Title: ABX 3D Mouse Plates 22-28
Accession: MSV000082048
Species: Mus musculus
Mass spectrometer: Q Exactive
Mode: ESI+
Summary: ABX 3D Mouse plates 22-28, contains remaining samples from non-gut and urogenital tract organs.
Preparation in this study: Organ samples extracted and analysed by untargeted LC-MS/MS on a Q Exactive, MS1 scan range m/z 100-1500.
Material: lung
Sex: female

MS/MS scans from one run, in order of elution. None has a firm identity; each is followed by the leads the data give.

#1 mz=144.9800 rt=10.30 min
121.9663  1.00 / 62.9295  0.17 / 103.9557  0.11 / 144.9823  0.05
Likely inorganic or metal-containing ion. This scan alone may not settle the call. (p = 0.78)

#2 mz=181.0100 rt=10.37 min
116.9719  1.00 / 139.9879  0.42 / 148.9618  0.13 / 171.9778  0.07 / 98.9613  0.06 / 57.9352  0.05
Likely inorganic or metal-containing ion. (p = 0.80)

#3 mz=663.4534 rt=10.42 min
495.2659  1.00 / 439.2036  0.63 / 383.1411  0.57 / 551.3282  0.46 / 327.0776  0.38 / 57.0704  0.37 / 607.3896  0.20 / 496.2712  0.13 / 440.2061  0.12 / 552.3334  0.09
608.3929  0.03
Likely Tris(2,4-di-tert-butylphenyl)phosphate, CC(C)(C)c1ccc(OP(=O)(Oc2ccc(C(C)(C)C)cc2C(C)(C)C)Oc2ccc(C(C)(C)C)cc2C(C)(C)C)c(C(C)(C)C)c1 (C42H63O4P, [M+H]+). (p = 0.81).
Peak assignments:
  607.3896: C38H56O4P+ (C4H8 lost)
  551.3282: C34H48O4P+ (C8H16 lost)
  495.2659: C30H40O4P+ (C12H24 lost)
  439.2036: C26H32O4P+
  383.1411: C22H24O4P+
  327.0776: C18H16O4P+
  57.0704: C4H9+ from *C(C)(C)C
Candidates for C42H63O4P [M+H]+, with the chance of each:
  Tris(2,4-di-tert-butylphenyl)phosphate, CC(C)(C)c1ccc(OP(=O)(Oc2ccc(C(C)(C)C)cc2C(C)(C)C)Oc2ccc(C(C)(C)C)cc2C(C)(C)C)c(C(C)(C)C)c1: 0.81
  other: 0.19

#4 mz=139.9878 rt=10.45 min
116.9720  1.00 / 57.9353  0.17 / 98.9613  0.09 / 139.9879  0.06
Likely inorganic or metal-containing ion. (p = 0.80)

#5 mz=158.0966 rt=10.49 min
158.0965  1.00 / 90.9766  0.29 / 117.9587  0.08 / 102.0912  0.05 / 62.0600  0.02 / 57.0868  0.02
Likely inorganic or metal-containing ion. This scan alone may not settle the call. (p = 0.78)

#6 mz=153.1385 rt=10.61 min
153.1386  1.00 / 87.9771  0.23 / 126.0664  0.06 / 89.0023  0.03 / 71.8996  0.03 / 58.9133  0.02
Best ion formula, uncertain: C9H17N2+. This scan alone may not settle the call.

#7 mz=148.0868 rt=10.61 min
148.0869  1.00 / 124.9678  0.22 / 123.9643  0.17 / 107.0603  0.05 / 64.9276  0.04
Composition C8H10N3+; not identified further. This scan alone may not settle the call.

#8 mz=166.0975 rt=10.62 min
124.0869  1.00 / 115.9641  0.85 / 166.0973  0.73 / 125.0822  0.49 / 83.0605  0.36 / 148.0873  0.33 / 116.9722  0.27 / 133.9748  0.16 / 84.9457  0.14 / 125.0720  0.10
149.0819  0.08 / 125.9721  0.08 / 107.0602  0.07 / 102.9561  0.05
Likely formula C8H11N3O ([M+H]+, ion C8H12N3O+).

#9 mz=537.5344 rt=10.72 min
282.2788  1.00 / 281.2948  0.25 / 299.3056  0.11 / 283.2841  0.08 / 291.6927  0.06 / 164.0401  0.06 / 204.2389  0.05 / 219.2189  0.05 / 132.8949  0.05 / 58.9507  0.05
[M+H]+ of C34H68N2O2; a weak lead is N-[2-(hexadecanoylamino)ethyl]hexadecanamide, CCCCCCCCCCCCCCCC(=O)NCCNC(=O)CCCCCCCCCCCCCCC or something close to it. Class: Fatty Acyls. (p = 0.66).
Peak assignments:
  299.3056: C18H39N2O+
  282.2788: C18H36NO+
  281.2948: C18H37N2+
Candidates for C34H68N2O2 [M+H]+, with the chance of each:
  N-[2-(hexadecanoylamino)ethyl]hexadecanamide, CCCCCCCCCCCCCCCC(=O)NCCNC(=O)CCCCCCCCCCCCCCC: 0.66
  other: 0.34

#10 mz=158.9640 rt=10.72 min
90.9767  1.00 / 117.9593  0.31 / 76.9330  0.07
Likely inorganic or metal-containing ion. (p = 0.80)

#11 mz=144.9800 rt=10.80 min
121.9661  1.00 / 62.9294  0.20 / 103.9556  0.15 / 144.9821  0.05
Likely inorganic or metal-containing ion. This scan alone may not settle the call. (p = 0.78)

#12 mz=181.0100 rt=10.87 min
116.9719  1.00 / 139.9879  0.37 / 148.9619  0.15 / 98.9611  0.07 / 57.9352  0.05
Likely inorganic or metal-containing ion. (p = 0.80)

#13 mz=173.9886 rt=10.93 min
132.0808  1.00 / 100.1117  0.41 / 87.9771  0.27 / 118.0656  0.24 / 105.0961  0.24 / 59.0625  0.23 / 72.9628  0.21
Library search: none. No formula scored well.

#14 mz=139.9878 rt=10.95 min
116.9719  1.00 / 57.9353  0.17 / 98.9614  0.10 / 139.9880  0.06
Likely inorganic or metal-containing ion. (p = 0.80)

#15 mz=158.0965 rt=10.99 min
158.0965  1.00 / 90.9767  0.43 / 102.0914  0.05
Likely inorganic or metal-containing ion. This scan alone may not settle the call. (p = 0.78)

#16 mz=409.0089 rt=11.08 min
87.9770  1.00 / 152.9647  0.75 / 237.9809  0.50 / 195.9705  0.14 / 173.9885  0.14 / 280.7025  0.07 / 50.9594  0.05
Likely inorganic or metal-containing ion. (p = 0.80)

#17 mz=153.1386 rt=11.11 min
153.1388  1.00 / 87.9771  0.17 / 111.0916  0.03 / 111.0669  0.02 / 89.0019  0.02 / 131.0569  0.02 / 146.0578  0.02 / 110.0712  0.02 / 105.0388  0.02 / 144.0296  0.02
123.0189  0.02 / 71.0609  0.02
Best ion formula, uncertain: C9H17N2+.

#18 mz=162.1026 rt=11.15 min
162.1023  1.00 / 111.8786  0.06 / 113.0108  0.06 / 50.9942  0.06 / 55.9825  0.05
Best ion formula, uncertain: C9H12N3+.

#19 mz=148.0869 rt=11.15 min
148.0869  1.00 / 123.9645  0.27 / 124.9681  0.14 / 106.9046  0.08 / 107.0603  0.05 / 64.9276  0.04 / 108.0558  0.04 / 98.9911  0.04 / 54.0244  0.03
Likely inorganic or metal-containing ion. (p = 0.80)

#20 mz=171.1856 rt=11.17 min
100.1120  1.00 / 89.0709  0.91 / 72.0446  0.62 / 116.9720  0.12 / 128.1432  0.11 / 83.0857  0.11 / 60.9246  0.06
Likely formula C10H22N2 ([M+H]+, ion C10H23N2+).

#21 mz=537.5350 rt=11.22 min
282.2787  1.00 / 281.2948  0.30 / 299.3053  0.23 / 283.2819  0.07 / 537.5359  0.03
[M+H]+ of C34H68N2O2; a weak lead is N-[2-(hexadecanoylamino)ethyl]hexadecanamide, CCCCCCCCCCCCCCCC(=O)NCCNC(=O)CCCCCCCCCCCCCCC or something close to it. Class: Fatty Acyls. (p = 0.68).
Peak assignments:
  537.5359: C34H69N2O2+ (precursor)
  299.3053: C18H39N2O+
  282.2787: C18H36NO+
  281.2948: C18H37N2+
Candidates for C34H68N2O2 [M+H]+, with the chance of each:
  N-[2-(hexadecanoylamino)ethyl]hexadecanamide, CCCCCCCCCCCCCCCC(=O)NCCNC(=O)CCCCCCCCCCCCCCC: 0.68
  other: 0.32

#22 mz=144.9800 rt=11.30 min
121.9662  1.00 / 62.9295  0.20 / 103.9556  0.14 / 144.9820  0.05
Likely inorganic or metal-containing ion. This scan alone may not settle the call. (p = 0.78)

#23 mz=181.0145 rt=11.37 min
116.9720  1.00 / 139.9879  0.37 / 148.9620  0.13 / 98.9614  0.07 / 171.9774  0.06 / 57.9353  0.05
Likely inorganic or metal-containing ion. (p = 0.80)

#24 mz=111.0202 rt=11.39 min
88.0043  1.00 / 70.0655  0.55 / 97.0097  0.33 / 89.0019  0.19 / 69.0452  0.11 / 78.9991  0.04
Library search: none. No formula scored well.

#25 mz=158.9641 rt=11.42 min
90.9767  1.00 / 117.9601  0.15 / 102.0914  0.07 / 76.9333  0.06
Likely inorganic or metal-containing ion. (p = 0.80)

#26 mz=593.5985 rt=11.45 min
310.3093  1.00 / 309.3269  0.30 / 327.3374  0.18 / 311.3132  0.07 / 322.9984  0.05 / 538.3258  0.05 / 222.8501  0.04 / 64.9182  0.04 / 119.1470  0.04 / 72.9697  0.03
[M+H]+ of C38H76N2O2; probably CCCCCCCCCCCCCCCCCC(=O)NCCNC(=O)CCCCCCCCCCCCCCCCC or a near isomer. (p = 0.75).
Peak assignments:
  327.3374: C20H43N2O+
  310.3093: C20H40NO+
  309.3269: C20H41N2+
Candidates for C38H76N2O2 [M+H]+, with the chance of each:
  CCCCCCCCCCCCCCCCCC(=O)NCCNC(=O)CCCCCCCCCCCCCCCCC: 0.75
  other: 0.25

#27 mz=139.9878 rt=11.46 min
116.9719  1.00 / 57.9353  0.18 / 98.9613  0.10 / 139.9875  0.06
Probably not a sample metabolite as such: nickel adduct ion, NiC4H6N2+. (p = 0.60)

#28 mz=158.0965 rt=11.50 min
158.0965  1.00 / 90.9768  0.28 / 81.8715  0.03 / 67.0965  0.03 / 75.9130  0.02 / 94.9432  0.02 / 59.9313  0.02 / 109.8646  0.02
Likely inorganic or metal-containing ion. This scan alone may not settle the call. (p = 0.78)

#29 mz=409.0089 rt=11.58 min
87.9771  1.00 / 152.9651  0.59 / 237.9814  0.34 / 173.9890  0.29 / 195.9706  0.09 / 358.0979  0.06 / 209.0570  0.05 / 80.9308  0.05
Likely inorganic or metal-containing ion. (p = 0.80)
